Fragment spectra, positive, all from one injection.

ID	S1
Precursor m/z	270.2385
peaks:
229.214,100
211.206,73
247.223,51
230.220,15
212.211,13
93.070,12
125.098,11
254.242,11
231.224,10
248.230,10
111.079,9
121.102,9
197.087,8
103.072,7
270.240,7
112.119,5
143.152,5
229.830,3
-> No confident formula. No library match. Retention time: 416 s.

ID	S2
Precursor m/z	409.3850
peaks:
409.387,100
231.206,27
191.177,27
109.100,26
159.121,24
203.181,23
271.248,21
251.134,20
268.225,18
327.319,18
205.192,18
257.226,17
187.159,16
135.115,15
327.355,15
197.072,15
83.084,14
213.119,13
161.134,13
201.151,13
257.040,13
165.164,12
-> By mass alone: 165.164 C12H21+. No confident formula. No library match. Retention time: 536 s.

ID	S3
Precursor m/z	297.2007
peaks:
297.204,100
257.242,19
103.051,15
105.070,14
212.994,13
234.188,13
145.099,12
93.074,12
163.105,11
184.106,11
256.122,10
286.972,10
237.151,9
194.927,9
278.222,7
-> Best ion formula, uncertain: C15H30NaO4+. Another ion of the same compound would help confirm this. Retention time: 349 s.

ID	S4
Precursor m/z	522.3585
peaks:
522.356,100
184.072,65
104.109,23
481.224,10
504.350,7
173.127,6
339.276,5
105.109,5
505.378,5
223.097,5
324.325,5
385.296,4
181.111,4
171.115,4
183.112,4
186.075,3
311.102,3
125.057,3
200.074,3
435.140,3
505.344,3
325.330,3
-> Best ion formula, uncertain: C26H53NO7P+. Class: Glycerophospholipids. Retention time: 364 s.
Fragment ions: m/z 184.072 C5H15NO4P+; m/z 223.097 C12H15O4+; m/z 324.325 C21H42NO+; m/z 522.356 C26H53NO7P+ precursor

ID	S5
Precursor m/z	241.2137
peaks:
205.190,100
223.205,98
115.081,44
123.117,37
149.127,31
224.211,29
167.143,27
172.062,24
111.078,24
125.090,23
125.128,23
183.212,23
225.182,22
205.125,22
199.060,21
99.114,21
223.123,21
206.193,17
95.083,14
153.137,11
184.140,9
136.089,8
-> No confident formula. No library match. Retention time: 408 s.

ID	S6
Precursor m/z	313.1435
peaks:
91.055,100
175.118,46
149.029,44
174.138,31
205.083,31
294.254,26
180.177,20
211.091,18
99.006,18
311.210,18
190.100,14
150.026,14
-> Likely formula C19H20O4 ([M+H]+, ion C19H21O4+). Much of the strong signal is not assigned to this ion. Retention time: 373 s.

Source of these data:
Sample origin: Homo sapiens
Instrument: maXis
Preparation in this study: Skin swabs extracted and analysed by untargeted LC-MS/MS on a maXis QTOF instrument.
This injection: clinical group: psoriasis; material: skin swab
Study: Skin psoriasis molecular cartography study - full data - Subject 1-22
Keywords: Skin, Psoriasis
Accession: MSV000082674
